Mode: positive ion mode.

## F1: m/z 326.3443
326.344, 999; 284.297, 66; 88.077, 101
Ion formula C21H44NO+; adduct and structure open. A better scan would help confirm this. (p = 0.91). It comes off at 582 s.
Assigned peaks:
88.077: C4H10NO+
326.344: C21H44NO+ precursor
Possible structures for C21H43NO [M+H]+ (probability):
N-propan-2-yloctadecanamide, CCCCCCCCCCCCCCCCCC(=O)NC(C)C 18%
16-methyl-N-propan-2-ylheptadecanamide, CC(C)CCCCCCCCCCCCCCC(=O)NC(C)C 6%
something else 76%

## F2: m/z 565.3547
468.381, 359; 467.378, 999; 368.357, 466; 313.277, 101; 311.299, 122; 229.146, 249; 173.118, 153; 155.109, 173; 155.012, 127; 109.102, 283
Precursor loses H3PO4 to 467.378. It comes off at 518 s.

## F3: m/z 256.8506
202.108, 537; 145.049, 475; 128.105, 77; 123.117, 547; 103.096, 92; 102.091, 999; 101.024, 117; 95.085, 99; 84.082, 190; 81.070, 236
Unknown. It comes off at 798 s.

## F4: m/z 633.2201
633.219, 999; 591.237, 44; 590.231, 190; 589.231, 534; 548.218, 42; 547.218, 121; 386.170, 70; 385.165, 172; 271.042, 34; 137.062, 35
C29H38NaO14+; most likely C29H38O14 as [M+Na]+. No structure assigned. It comes off at 235 s.

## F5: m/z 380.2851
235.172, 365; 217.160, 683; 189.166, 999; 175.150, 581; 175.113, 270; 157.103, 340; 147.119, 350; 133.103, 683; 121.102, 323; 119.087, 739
Low-mass fragments fit 119.087 C9H11+. It comes off at 423 s.

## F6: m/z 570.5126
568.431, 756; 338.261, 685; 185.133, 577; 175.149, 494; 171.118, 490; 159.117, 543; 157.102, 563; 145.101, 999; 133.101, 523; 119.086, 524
Low-mass fragments fit 171.118 C13H15+, 159.117 C12H15+, 157.102 C12H13+, 145.101 C11H13+, 133.101 C10H13+, 119.086 C9H11+. It comes off at 578 s.

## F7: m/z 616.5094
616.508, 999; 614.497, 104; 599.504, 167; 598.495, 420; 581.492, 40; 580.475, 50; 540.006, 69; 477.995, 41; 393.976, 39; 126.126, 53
Precursor loses H2O to 598.495. Candidate ion formulas, none certain: C42H66NO2+ (score 0.34, explains 59%). It comes off at 774 s.

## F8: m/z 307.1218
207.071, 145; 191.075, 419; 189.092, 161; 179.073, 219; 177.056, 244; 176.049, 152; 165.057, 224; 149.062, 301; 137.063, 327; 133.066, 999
Candidate ion formulas, none certain: C14H19N4O2S+ (score 0.11, explains 97%). It comes off at 415 s.

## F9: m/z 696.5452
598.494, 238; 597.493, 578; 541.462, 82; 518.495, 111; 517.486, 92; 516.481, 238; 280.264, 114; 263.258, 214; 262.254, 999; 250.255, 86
A weak lead: HexCer 34:3;O2, C40H73NO8, [M+H]+. (p = 0.64). It comes off at 600 s.
Assigned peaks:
262.254: C18H32N+
280.264: C18H34NO+
518.495: C34H64NO2+ (loss of C6H10O6)

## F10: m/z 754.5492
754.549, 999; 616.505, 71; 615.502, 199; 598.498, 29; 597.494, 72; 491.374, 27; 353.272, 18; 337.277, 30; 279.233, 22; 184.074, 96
Not annotated. It comes off at 578 s.

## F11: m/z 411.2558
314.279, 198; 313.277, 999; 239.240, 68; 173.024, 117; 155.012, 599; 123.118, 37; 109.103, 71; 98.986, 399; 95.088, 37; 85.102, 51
Precursor loses H3PO4 to 313.277. Low-mass fragments fit 85.102 C6H13+. It comes off at 445 s.

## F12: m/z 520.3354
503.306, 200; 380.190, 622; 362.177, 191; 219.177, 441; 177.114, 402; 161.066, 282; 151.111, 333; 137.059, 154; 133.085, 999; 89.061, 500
Tentative composition C22H50NO12+. It comes off at 224 s.

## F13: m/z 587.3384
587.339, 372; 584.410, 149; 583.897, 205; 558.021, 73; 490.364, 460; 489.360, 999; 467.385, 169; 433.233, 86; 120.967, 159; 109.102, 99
Precursor loses H3PO4 to 489.360. Low-mass fragments fit 109.102 C8H13+. It comes off at 518 s.

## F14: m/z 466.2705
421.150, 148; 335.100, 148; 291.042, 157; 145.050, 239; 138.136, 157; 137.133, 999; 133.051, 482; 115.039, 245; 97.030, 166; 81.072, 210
Low-mass fragments fit 137.133 C10H17+, 115.039 C5H7O3+. It comes off at 266 s.

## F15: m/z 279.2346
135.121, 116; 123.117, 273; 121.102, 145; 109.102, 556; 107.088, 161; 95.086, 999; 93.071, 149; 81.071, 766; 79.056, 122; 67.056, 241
Low-mass fragments fit 121.102 C9H13+, 95.086 C7H11+. It comes off at 491 s.

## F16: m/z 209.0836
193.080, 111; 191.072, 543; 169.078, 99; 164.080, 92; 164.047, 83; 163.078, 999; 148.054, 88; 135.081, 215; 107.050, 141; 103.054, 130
Precursor loses H2O to 191.072, CH2O2 to 163.078. Low-mass fragments fit 135.081 C9H11O+, 107.050 C7H7O+, 103.054 C8H7+. It comes off at 318 s.

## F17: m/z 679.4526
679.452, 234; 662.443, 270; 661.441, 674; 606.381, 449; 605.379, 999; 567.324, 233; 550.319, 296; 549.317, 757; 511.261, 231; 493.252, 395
Precursor loses H2O to 661.441. Candidate ion formulas, none certain: C49H59O2+ (score 0.39, explains 83%). It comes off at 643 s.

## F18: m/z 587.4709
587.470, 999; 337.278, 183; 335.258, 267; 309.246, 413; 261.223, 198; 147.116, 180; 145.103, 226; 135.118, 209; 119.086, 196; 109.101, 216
Ion formula C37H63O5+; adduct and structure open. Likely class: Glycerolipids. (p = 0.98). It comes off at 570 s.
Assigned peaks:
109.101: C8H13+
119.086: C9H11+
135.118: C10H15+
147.116: C11H15+
261.223: C18H29O+
335.258: C21H35O3+
587.470: C37H63O5+ precursor

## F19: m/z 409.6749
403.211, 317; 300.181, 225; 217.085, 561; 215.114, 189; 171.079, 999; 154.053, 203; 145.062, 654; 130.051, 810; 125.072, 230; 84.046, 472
Low-mass fragments fit 125.072 C6H9N2O+. It comes off at 282 s.

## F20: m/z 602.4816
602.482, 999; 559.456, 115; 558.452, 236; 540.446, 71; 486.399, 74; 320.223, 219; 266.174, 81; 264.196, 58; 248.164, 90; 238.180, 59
Not annotated. It comes off at 671 s.

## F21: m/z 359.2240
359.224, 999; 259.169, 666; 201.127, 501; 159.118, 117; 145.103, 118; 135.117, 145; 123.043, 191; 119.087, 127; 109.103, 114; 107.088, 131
Tentative composition C22H31O4+. (p = 0.56). It comes off at 426 s.
Assigned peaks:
123.043: C7H7O2+
135.117: C10H15+
201.127: C14H17O+ (loss of C8H14O3)
259.169: C17H23O2+ (loss of C5H8O2)
359.224: C22H31O4+ precursor

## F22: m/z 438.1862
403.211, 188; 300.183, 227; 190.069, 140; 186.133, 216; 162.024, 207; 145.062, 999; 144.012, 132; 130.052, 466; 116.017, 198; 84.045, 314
Low-mass fragments fit 84.045 C4H6NO+. It comes off at 282 s.

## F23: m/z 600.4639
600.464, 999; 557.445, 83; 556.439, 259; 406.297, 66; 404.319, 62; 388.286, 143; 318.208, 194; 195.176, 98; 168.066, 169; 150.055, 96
Candidate ion formulas, none certain: C37H62NO5+ (score 0.55, explains 86%). Assuming C37H62NO5+: main product ions: 556.439 C35H58NO4+, 406.297 C24H40NO4+, 388.286 C24H38NO3+, 318.208 C19H28NO3+, 168.066 C8H10NO3+, 150.055 C8H8NO2+. It comes off at 642 s.

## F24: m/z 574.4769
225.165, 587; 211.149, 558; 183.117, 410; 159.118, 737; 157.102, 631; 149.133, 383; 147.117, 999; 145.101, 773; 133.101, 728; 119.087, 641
Low-mass fragments fit 159.118 C12H15+, 157.102 C12H13+, 149.133 C11H17+, 147.117 C11H15+, 145.101 C11H13+, 133.101 C10H13+, 119.087 C9H11+. It comes off at 630 s.

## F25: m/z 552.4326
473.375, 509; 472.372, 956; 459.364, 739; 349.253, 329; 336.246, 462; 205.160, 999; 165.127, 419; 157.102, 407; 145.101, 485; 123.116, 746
Low-mass fragments fit 157.102 C12H13+, 145.101 C11H13+, 123.116 C9H15+. It comes off at 719 s.

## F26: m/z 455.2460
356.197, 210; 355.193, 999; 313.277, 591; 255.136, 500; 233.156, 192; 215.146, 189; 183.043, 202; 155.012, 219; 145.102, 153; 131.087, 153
Low-mass fragments fit 145.102 C11H13+. It comes off at 470 s.

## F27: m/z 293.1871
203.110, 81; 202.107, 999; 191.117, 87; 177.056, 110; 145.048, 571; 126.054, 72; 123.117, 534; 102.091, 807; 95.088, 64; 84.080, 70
Low-mass fragments fit 123.117 C9H15+, 84.080 C5H10N+. It comes off at 201 s.

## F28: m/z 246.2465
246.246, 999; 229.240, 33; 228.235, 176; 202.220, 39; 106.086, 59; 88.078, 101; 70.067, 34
Precursor loses H2O to 228.235. It comes off at 303 s.

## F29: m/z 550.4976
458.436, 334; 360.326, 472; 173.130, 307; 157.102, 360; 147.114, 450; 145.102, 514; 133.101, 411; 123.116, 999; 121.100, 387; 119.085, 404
Low-mass fragments fit 145.102 C11H13+, 133.101 C10H13+, 119.085 C9H11+. It comes off at 784 s.

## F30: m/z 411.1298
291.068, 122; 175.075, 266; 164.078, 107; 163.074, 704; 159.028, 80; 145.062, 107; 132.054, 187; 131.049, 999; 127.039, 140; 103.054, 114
Tentative composition C19H23O10+. A better scan would help confirm this. (p = 0.77). It comes off at 204 s.
Assigned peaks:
103.054: C8H7+
127.039: C6H7O3+
131.049: C9H7O+
159.028: C6H7O5+
175.075: C11H11O2+

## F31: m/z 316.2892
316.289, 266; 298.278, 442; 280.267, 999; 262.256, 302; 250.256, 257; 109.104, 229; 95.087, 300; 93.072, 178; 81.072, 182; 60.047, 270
Precursor loses H2O to 298.278, 2 H2O to 280.267, 3 H2O to 262.256. It comes off at 375 s.

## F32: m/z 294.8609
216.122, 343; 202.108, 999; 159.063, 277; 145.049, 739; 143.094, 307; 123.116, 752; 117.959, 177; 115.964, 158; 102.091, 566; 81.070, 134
Low-mass fragments fit 81.070 C6H9+. It comes off at 797 s.

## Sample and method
Source given for the study: food metagenome
Acquired on: maXis
Sample: material: beverage; method: C18 reverse phase, positive ESI, maXis Impact HD; extract: ethanol-water
Project: GFOP - Food - Plate1-26;28
Tags: Food, Global FoodOmics, GFOP, Beverage
Accession: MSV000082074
